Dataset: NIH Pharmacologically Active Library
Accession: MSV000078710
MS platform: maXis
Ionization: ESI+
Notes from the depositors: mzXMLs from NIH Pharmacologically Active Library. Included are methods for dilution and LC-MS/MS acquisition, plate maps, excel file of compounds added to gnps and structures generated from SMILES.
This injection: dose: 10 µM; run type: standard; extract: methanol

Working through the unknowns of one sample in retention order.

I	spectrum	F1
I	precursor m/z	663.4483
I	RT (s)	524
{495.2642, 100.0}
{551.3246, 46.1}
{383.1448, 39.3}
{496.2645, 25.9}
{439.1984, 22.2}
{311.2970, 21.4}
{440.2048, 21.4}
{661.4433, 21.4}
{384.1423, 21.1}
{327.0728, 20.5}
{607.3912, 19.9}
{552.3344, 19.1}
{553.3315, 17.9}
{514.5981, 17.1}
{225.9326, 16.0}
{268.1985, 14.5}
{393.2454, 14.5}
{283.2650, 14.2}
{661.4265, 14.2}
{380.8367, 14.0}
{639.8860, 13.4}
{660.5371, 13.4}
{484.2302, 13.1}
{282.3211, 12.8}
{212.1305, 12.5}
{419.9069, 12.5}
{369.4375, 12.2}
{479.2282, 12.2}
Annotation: Ion formula probably C42H64O4P+.

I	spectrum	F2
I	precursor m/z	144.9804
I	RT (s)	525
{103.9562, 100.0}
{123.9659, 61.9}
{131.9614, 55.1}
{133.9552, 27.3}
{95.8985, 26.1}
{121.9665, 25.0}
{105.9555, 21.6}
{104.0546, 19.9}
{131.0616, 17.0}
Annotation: Likely inorganic or metal-containing ion. Estimated probability 0.80.

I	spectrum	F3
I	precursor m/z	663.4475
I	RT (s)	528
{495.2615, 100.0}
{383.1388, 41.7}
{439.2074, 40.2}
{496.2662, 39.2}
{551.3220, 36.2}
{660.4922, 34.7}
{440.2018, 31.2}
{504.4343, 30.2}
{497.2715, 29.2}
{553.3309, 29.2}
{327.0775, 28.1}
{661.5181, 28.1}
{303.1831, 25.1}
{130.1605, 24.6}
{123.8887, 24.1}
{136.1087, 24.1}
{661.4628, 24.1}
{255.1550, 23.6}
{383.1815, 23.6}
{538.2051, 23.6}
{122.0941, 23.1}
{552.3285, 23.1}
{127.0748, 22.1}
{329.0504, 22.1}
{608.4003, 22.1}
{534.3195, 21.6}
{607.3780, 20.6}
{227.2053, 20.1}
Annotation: Ion formula probably C42H64O4P+.

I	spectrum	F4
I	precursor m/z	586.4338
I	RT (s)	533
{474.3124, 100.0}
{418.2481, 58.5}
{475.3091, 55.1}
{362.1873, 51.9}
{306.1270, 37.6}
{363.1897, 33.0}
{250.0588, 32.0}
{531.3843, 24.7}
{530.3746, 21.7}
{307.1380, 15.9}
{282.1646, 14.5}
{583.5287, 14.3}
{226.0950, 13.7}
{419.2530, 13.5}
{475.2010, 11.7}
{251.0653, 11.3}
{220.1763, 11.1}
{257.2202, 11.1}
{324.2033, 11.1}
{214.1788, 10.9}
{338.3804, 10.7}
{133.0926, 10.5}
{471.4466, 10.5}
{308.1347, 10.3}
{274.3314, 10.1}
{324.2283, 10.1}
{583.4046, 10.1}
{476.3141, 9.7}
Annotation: Ion formula probably C36H61NO3P+. A better scan would help confirm this.

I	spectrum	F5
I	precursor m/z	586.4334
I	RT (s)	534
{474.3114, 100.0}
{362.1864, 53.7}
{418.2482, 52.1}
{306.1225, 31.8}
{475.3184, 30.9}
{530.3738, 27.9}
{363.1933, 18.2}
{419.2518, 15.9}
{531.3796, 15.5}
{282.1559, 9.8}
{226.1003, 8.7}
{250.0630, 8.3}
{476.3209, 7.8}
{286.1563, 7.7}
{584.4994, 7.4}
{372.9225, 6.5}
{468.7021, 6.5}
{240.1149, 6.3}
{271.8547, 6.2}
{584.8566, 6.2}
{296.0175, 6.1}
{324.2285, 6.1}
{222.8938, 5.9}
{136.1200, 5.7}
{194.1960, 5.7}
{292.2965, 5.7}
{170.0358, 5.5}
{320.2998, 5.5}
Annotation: Ion C36H61NO3P+, likely [M+H]+ of C36H60NO3P; structure open. Class: Benzene and substituted derivatives. Estimated probability 0.79.
Ranked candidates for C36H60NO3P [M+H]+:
CCCCN(CCCC)P(=O)(Oc1ccc(C(C)(C)C)cc1C(C)(C)C)Oc1ccc(C(C)(C)C)cc1C(C)(C)C (in silico) 0.11
CC(C)(C)c1cc(C(C)(C)C)c(OP(N)(=O)Oc2c(C(C)(C)C)cc(C(C)(C)C)cc2C(C)(C)C)c(C(C)(C)C)c1 (in silico) 0.03
none of these 0.86

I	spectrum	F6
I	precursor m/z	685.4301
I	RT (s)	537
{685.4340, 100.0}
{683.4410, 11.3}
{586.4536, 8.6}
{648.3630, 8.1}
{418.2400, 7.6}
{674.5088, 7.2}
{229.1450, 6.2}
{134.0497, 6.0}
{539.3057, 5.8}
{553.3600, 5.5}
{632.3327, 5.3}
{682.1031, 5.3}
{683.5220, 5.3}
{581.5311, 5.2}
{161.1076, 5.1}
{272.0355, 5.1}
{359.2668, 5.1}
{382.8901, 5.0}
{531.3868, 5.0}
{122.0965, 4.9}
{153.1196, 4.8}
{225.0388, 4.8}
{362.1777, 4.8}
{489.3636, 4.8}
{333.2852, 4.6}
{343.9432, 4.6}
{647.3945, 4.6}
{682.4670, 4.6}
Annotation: Ion formula probably C42H63NaO4P+. Another ion of the same compound would help confirm this.

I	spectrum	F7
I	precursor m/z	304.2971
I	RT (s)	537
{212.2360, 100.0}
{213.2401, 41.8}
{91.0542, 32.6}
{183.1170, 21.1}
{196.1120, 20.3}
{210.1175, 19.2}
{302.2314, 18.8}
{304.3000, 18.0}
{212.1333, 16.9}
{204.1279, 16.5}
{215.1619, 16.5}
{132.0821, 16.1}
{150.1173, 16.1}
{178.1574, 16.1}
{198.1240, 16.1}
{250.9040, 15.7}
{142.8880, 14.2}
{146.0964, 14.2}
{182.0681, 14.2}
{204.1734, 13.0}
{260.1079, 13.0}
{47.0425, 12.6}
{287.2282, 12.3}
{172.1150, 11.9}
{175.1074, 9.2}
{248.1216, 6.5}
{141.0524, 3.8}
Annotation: Ion formula probably C21H38N+. Much of the strong signal is not assigned to this ion.

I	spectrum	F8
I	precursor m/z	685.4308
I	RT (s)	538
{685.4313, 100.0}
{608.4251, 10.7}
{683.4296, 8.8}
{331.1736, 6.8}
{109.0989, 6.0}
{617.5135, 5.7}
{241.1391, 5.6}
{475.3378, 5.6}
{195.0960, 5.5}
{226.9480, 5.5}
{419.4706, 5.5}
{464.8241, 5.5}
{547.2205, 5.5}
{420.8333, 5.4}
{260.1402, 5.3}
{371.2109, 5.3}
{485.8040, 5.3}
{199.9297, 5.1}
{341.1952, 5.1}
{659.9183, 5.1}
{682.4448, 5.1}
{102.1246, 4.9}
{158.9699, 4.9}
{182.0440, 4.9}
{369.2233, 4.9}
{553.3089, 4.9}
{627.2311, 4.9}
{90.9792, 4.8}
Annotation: Ion formula probably C42H63NaO4P+. Another ion of the same compound would help confirm this.

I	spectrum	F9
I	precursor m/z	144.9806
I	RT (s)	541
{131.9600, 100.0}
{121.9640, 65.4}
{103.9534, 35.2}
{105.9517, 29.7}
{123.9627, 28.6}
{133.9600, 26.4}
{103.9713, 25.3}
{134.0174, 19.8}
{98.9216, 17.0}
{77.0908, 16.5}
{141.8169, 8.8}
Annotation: Likely inorganic or metal-containing ion. Estimated probability 0.80.

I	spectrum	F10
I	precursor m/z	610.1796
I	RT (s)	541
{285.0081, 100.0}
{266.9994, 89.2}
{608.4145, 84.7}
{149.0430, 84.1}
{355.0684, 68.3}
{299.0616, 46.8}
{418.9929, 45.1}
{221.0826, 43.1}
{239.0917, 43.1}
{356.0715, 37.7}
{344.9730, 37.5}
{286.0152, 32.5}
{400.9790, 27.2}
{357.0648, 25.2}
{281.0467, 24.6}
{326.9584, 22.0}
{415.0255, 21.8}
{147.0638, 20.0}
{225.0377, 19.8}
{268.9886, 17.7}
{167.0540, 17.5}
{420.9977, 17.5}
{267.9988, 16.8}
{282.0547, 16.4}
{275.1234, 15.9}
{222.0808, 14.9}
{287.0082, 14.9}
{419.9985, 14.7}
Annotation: Likely siloxane background ion. Estimated probability 0.95.

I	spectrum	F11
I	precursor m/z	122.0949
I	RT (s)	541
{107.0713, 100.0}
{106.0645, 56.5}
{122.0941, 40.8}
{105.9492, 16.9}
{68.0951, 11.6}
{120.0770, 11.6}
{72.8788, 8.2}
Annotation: [M+H]+ of C8H11N; best candidate, uncertain: N,N-Dimethylaniline, CN(C)c1ccccc1. Estimated probability 0.61.
Ranked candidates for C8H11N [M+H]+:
N,N-Dimethylaniline, CN(C)c1ccccc1 0.61
none of these 0.39

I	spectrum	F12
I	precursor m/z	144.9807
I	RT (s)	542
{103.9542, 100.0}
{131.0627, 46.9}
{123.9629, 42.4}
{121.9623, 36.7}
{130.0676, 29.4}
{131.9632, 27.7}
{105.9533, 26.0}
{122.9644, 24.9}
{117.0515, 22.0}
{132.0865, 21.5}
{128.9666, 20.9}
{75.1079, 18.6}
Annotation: Likely inorganic or metal-containing ion. A better scan would help confirm this. Estimated probability 0.57.

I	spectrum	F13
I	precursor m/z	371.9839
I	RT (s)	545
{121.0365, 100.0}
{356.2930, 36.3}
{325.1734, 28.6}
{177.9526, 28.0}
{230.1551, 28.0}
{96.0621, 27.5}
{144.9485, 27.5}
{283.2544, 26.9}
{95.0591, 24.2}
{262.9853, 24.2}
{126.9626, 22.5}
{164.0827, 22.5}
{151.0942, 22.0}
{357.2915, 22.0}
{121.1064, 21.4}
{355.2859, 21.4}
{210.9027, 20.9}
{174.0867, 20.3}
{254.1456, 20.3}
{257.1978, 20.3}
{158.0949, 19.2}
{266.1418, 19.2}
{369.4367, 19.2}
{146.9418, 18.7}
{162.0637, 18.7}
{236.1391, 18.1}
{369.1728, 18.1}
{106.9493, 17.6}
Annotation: [M+H]+ of C13H10ClN3O4S2; best candidate, uncertain: Lornoxicam, CN1C(C(=O)Nc2ccccn2)=C(O)c2sc(Cl)cc2S1(=O)=O. Much of the strong signal is not assigned to this ion.

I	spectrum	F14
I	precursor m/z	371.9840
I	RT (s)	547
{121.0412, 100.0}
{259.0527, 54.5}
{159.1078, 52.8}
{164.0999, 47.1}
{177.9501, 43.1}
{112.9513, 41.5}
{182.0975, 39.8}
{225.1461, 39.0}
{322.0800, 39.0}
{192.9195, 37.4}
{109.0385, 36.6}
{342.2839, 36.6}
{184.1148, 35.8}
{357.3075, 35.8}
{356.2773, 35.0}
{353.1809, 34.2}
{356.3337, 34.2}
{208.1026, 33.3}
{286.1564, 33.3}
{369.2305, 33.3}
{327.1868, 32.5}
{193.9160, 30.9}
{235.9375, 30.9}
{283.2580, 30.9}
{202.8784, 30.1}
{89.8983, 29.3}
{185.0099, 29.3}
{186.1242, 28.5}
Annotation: Ion formula probably C13H11ClN3O4S2+. Much of the strong signal is not assigned to this ion.

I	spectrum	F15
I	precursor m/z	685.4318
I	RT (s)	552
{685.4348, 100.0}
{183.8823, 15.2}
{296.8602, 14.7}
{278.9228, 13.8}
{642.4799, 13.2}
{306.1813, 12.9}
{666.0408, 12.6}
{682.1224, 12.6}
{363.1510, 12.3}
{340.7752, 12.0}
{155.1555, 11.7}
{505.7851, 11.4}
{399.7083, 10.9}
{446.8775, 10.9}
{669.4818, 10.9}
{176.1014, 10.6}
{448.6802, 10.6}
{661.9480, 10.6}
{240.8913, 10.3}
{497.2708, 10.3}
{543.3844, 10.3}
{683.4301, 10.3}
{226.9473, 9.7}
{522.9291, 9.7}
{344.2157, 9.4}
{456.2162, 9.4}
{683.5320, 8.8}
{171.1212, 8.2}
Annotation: Ion formula probably C42H63NaO4P+. Another ion of the same compound would help confirm this. Much of the strong signal is not assigned to this ion.

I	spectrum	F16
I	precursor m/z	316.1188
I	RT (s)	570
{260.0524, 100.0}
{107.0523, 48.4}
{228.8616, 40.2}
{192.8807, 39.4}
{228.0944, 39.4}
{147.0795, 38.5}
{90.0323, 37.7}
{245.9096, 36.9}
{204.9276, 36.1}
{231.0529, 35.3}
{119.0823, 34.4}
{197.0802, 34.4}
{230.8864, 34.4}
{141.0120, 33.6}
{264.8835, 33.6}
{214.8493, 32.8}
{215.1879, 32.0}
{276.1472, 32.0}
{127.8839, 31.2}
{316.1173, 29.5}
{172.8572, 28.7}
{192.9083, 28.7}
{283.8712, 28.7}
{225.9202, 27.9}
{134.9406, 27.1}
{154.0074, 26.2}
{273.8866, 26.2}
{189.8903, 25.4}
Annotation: Ion formula probably C17H19ClN3O+. A better scan would help confirm this. Much of the strong signal is not assigned to this ion.
